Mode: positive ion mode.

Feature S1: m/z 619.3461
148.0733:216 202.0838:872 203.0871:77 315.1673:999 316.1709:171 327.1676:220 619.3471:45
[M+Na]+ of C33H48N4O6, probably Stercobilinogen, CCC1C(=O)NC(Cc2[nH]c(Cc3[nH]c(CC4NC(=O)C(C)C4CC)c(C)c3CCC(=O)O)c(CCC(=O)O)c2C)C1C. Estimated probability 0.77. Retention time: 270 s.
Assigned peaks: m/z 619.3471 C33H48N4NaO6+ (precursor) | m/z 148.0733 C7H11NNaO+
Possible structures for C33H48N4O6 [M+Na]+ (probability): Stercobilinogen, CCC1C(=O)NC(Cc2[nH]c(Cc3[nH]c(CC4NC(=O)C(C)C4CC)c(C)c3CCC(=O)O)c(CCC(=O)O)c2C)C1C (0.77) | something else (0.23)

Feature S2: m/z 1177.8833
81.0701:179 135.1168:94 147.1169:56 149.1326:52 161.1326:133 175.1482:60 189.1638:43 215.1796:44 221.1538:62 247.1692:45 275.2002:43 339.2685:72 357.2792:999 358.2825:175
Fragments with one fitting formula: 161.1326 C12H17+, 149.1326 C11H17+, 147.1169 C11H15+, 135.1168 C10H15+, 81.0701 C6H9+. Retention time: 267 s.

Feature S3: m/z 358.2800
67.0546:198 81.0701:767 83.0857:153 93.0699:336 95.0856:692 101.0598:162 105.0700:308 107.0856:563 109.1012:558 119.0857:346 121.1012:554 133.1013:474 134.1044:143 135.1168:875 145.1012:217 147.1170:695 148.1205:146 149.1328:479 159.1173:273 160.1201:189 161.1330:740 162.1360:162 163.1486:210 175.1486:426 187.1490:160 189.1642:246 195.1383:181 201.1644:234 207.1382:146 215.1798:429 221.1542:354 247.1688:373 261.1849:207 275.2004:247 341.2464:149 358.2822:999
Fragments with one fitting formula: 149.1328 C11H17+, 147.1170 C11H15+, 145.1012 C11H13+, 135.1168 C10H15+, 133.1013 C10H13+, 121.1012 C9H13+, 119.0857 C9H11+, 109.1012 C8H13+, 107.0856 C8H11+, 105.0700 C8H9+, 95.0856 C7H11+, 93.0699 C7H9+, 83.0857 C6H11+, 81.0701 C6H9+, 67.0546 C5H7+. Retention time: 275 s.

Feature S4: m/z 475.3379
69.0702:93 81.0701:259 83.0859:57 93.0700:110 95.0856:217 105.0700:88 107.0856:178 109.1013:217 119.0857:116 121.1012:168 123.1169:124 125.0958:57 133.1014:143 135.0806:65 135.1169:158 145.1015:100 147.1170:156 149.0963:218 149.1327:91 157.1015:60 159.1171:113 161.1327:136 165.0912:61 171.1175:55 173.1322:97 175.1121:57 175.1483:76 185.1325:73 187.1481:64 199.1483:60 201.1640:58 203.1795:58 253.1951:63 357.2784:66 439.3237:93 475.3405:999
Best ion formula, uncertain: C29H47O5+. Estimated probability 0.76. Retention time: 264 s.
Assigned peaks: m/z 475.3405 C29H47O5+ (precursor) | m/z 439.3237 C29H43O3+ | m/z 357.2784 C24H37O2+ | m/z 253.1951 C19H25+ | m/z 203.1795 C15H23+ | m/z 201.1640 C15H21+ | m/z 199.1483 C15H19+ | m/z 187.1481 C14H19+ | m/z 185.1325 C14H17+ | m/z 175.1483 C13H19+ | m/z 175.1121 C12H15O+ | m/z 173.1322 C13H17+ | m/z 171.1175 C13H15+ | m/z 165.0912 C10H13O2+ | m/z 161.1327 C12H17+ | m/z 159.1171 C12H15+ | m/z 157.1015 C12H13+ | m/z 149.1327 C11H17+ | m/z 149.0963 C10H13O+ | m/z 147.1170 C11H15+ | m/z 145.1015 C11H13+ | m/z 135.1169 C10H15+ | m/z 135.0806 C9H11O+ | m/z 133.1014 C10H13+ | m/z 125.0958 C8H13O+ | m/z 123.1169 C9H15+ | m/z 121.1012 C9H13+ | m/z 119.0857 C9H11+ | m/z 109.1013 C8H13+ | m/z 107.0856 C8H11+ | m/z 105.0700 C8H9+ | m/z 95.0856 C7H11+ | m/z 93.0700 C7H9+ | m/z 83.0859 C6H11+ | m/z 81.0701 C6H9+ | m/z 69.0702 C5H9+

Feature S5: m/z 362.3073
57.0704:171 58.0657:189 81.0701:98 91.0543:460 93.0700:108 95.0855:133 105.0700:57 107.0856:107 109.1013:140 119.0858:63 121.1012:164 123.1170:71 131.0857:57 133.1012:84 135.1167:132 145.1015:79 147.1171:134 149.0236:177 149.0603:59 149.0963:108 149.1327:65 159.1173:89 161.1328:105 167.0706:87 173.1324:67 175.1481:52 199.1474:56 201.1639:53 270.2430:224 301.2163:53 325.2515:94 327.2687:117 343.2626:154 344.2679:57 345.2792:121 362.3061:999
Best ion formula, uncertain: C23H40NO2+. This scan alone may not settle the call. Estimated probability 0.79. Retention time: 263 s.
Assigned peaks: m/z 362.3061 C23H40NO2+ (precursor) | m/z 345.2792 C23H37O2+ | m/z 327.2687 C23H35O+ | m/z 270.2430 C16H32NO2+ | m/z 201.1639 C15H21+ | m/z 199.1474 C15H19+ | m/z 175.1481 C13H19+ | m/z 173.1324 C13H17+ | m/z 161.1328 C12H17+ | m/z 159.1173 C12H15+ | m/z 149.1327 C11H17+ | m/z 149.0963 C10H13O+ | m/z 149.0603 C9H9O2+ | m/z 147.1171 C11H15+ | m/z 145.1015 C11H13+ | m/z 135.1167 C10H15+ | m/z 133.1012 C10H13+ | m/z 131.0857 C10H11+ | m/z 123.1170 C9H15+ | m/z 121.1012 C9H13+ | m/z 119.0858 C9H11+ | m/z 109.1013 C8H13+ | m/z 107.0856 C8H11+ | m/z 105.0700 C8H9+ | m/z 95.0855 C7H11+ | m/z 93.0700 C7H9+ | m/z 91.0543 C7H7+ | m/z 81.0701 C6H9+ | m/z 58.0657 C3H8N+ | m/z 57.0704 C4H9+

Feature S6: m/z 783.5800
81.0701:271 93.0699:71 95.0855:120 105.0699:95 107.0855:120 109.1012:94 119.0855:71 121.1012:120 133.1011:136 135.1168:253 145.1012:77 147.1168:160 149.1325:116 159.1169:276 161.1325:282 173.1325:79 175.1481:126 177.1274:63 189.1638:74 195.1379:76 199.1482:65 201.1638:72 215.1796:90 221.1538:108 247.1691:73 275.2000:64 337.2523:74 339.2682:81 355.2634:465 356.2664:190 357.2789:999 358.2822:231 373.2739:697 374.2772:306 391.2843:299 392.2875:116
Best ion formula, uncertain: C48H79O8+. Estimated probability 0.59. Retention time: 272 s.
Assigned peaks: m/z 391.2843 C24H39O4+ | m/z 373.2739 C24H37O3+ | m/z 357.2789 C24H37O2+ | m/z 355.2634 C24H35O2+ | m/z 339.2682 C24H35O+ | m/z 337.2523 C24H33O+ | m/z 275.2000 C18H27O2+ | m/z 247.1691 C16H23O2+ | m/z 221.1538 C14H21O2+ | m/z 215.1796 C16H23+ | m/z 201.1638 C15H21+ | m/z 199.1482 C15H19+ | m/z 195.1379 C12H19O2+ | m/z 189.1638 C14H21+ | m/z 177.1274 C12H17O+ | m/z 175.1481 C13H19+ | m/z 173.1325 C13H17+ | m/z 161.1325 C12H17+ | m/z 159.1169 C12H15+ | m/z 149.1325 C11H17+ | m/z 147.1168 C11H15+ | m/z 145.1012 C11H13+ | m/z 135.1168 C10H15+ | m/z 133.1011 C10H13+ | m/z 121.1012 C9H13+ | m/z 119.0855 C9H11+ | m/z 109.1012 C8H13+ | m/z 107.0855 C8H11+ | m/z 105.0699 C8H9+ | m/z 95.0855 C7H11+ | m/z 93.0699 C7H9+ | m/z 81.0701 C6H9+
Possible structures for C48H78O8 [M+H]+ (probability): CC(CCC(=O)OC1CCC2(C)C(C1)CC(O)C1C2CC(O)C2(C)C(C(C)CCC(=O)O)CCC12)C1CCC2C3CCC4CC(O)CCC4(C)C3CC(O)C12C (0.29) | CC(CCC(=O)O)C1CCC2C3C(O)CC4CC(OC(=O)CCC(C)C5CCC6C7C(O)CC8CC(O)CCC8(C)C7CC(O)C56C)CCC4(C)C3CCC12C (0.14) | CC(CCC(=O)OC1CCC2(C)C(C1)CC(O)C1C2CC(O)C2(C)C(C(C)CCC(=O)O)CCC12)C1CCC2C3C(O)CC4CC(O)CCC4(C)C3CCC12C (0.04) | something else (0.53)

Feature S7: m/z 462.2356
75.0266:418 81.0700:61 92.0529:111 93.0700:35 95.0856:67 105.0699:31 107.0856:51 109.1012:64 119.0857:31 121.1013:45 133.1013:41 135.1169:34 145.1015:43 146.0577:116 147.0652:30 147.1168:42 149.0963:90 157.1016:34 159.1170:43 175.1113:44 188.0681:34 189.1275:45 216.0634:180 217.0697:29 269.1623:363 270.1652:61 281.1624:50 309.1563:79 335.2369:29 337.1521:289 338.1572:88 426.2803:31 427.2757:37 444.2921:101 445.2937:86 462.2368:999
Fragments with one fitting formula: 159.1170 C12H15+, 157.1016 C12H13+, 147.1168 C11H15+, 145.1015 C11H13+, 135.1169 C10H15+, 133.1013 C10H13+, 121.1013 C9H13+, 119.0857 C9H11+, 109.1012 C8H13+, 107.0856 C8H11+, 105.0699 C8H9+, 95.0856 C7H11+, 93.0700 C7H9+, 81.0700 C6H9+. Retention time: 266 s.

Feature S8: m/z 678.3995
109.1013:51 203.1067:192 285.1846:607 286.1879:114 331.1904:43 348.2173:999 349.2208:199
Best ion formula, uncertain: C40H56NO8+. This ion alone may not settle the call. Estimated probability 0.60. Retention time: 274 s.
Assigned peaks: m/z 348.2173 C20H30NO4+ | m/z 331.1904 C20H27O4+ | m/z 285.1846 C19H25O2+ | m/z 203.1067 C13H15O2+ | m/z 109.1013 C8H13+

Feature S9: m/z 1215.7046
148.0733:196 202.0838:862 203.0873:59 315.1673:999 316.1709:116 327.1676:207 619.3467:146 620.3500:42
Best ion formula, uncertain: C66H96N8NaO12+. Likely class: Tetrapyrroles and derivatives. Estimated probability 0.88. Retention time: 272 s.
Assigned peaks: m/z 148.0733 C7H11NNaO+
Possible structures for C33H48N4O6 [2M+Na]+ (probability): Stercobilinogen, CCC1C(=O)NC(Cc2[nH]c(Cc3[nH]c(CC4NC(=O)C(C)C4CC)c(C)c3CCC(=O)O)c(CCC(=O)O)c2C)C1C (0.30) | something else (0.70)

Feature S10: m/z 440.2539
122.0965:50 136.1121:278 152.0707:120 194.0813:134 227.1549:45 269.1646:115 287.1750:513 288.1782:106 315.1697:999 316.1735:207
Best ion formula, uncertain: C25H34N3O4+. This spectrum alone may not be enough to confirm it. Estimated probability 0.61. Retention time: 266 s.
Assigned peaks: m/z 315.1697 C18H23N2O3+ | m/z 287.1750 C17H23N2O2+ | m/z 269.1646 C17H21N2O+ | m/z 227.1549 C15H19N2+ | m/z 194.0813 C10H12NO3+ | m/z 152.0707 C8H10NO2+ | m/z 136.1121 C9H14N+ | m/z 122.0965 C8H12N+

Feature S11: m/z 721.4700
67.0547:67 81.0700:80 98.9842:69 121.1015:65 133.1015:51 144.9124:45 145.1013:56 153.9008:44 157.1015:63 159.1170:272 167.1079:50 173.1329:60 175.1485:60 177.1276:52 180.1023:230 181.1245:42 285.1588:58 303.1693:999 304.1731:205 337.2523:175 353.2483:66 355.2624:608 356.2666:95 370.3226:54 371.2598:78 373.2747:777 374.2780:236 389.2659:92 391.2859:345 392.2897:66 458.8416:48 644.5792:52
Fragments with one fitting formula: 173.1329 C13H17+, 167.1079 C10H15O2+, 159.1170 C12H15+, 157.1015 C12H13+, 145.1013 C11H13+, 133.1015 C10H13+, 121.1015 C9H13+, 81.0700 C6H9+, 67.0547 C5H7+. Retention time: 275 s.

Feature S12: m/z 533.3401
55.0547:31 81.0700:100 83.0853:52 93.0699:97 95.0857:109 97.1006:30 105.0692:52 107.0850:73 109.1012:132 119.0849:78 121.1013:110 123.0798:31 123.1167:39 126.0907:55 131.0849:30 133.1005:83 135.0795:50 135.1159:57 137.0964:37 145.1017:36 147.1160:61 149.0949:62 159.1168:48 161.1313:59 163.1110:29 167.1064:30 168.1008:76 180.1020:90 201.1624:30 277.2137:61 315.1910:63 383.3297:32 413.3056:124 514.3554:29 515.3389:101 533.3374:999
Fragments with one fitting formula: 159.1168 C12H15+, 145.1017 C11H13+, 131.0849 C10H11+, 123.1167 C9H15+, 121.1013 C9H13+, 119.0849 C9H11+, 109.1012 C8H13+, 107.0850 C8H11+, 97.1006 C7H13+, 95.0857 C7H11+, 93.0699 C7H9+, 83.0853 C6H11+, 81.0700 C6H9+, 55.0547 C4H7+. Retention time: 265 s.

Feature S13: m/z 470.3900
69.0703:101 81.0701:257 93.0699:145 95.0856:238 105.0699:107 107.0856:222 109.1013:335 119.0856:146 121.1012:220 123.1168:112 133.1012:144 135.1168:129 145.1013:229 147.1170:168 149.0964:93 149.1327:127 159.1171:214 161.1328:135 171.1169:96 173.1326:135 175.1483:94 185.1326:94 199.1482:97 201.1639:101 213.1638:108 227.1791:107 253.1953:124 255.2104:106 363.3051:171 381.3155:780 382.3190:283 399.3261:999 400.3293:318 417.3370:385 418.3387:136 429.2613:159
Fragments with one fitting formula: 173.1326 C13H17+, 171.1169 C13H15+, 161.1328 C12H17+, 159.1171 C12H15+, 149.1327 C11H17+, 147.1170 C11H15+, 145.1013 C11H13+, 135.1168 C10H15+, 133.1012 C10H13+, 123.1168 C9H15+, 121.1012 C9H13+, 119.0856 C9H11+, 109.1013 C8H13+, 107.0856 C8H11+, 105.0699 C8H9+, 95.0856 C7H11+, 93.0699 C7H9+, 81.0701 C6H9+, 69.0703 C5H9+. Retention time: 265 s.

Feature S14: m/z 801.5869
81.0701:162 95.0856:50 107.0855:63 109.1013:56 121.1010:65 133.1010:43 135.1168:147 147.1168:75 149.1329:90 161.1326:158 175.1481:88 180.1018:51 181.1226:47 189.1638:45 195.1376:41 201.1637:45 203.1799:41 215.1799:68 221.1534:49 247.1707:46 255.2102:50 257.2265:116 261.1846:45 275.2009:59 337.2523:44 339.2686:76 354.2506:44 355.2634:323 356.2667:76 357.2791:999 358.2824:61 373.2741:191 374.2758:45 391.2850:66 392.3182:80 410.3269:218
Fragments with one fitting formula: 161.1326 C12H17+, 149.1329 C11H17+, 147.1168 C11H15+, 135.1168 C10H15+, 121.1010 C9H13+, 109.1013 C8H13+, 107.0855 C8H11+, 81.0701 C6H9+. Retention time: 267 s.

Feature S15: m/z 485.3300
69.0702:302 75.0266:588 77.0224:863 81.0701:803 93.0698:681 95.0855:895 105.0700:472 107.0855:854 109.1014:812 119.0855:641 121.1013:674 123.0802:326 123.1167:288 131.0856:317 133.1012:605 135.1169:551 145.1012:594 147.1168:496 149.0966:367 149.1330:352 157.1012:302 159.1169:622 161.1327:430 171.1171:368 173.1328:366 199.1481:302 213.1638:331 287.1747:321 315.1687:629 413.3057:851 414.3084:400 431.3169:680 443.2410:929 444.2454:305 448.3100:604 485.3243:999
Best ion formula, uncertain: C30H45O5+. This scan alone may not settle the call. Estimated probability 0.75. Retention time: 264 s.
Assigned peaks: m/z 485.3243 C30H45O5+ (precursor) | m/z 431.3169 C27H43O4+ | m/z 413.3057 C27H41O3+ | m/z 213.1638 C16H21+ | m/z 199.1481 C15H19+ | m/z 173.1328 C13H17+ | m/z 171.1171 C13H15+ | m/z 161.1327 C12H17+ | m/z 159.1169 C12H15+ | m/z 157.1012 C12H13+ | m/z 149.1330 C11H17+ | m/z 149.0966 C10H13O+ | m/z 147.1168 C11H15+ | m/z 145.1012 C11H13+ | m/z 135.1169 C10H15+ | m/z 133.1012 C10H13+ | m/z 131.0856 C10H11+ | m/z 123.1167 C9H15+ | m/z 123.0802 C8H11O+ | m/z 121.1013 C9H13+ | m/z 119.0855 C9H11+ | m/z 109.1014 C8H13+ | m/z 107.0855 C8H11+ | m/z 105.0700 C8H9+ | m/z 95.0855 C7H11+ | m/z 93.0698 C7H9+ | m/z 81.0701 C6H9+ | m/z 77.0224 C2H5O3+ | m/z 69.0702 C5H9+

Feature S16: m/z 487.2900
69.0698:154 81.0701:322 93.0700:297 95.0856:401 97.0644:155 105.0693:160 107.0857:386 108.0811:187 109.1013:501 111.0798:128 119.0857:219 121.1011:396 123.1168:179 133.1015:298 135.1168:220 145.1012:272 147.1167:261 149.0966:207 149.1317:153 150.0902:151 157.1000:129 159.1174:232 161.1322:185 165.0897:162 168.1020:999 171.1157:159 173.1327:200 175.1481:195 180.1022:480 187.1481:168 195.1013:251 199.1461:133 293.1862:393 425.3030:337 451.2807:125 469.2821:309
Precursor loses H2O to 469.2821. Fragments with one fitting formula: 173.1327 C13H17+, 161.1322 C12H17+, 159.1174 C12H15+, 147.1167 C11H15+, 145.1012 C11H13+, 135.1168 C10H15+, 133.1015 C10H13+, 123.1168 C9H15+, 121.1011 C9H13+, 119.0857 C9H11+, 109.1013 C8H13+, 108.0811 C7H10N+, 107.0857 C8H11+, 95.0856 C7H11+, 93.0700 C7H9+, 81.0701 C6H9+, 69.0698 C5H9+. Tentative formulas, best first: C26H39N4O5+ (100% of fragment height). Retention time: 264 s.

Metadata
Organism: Rattus norvegicus
MS platform: Q Exactive
Material: feces
Data set: ONR RatStudy
Repository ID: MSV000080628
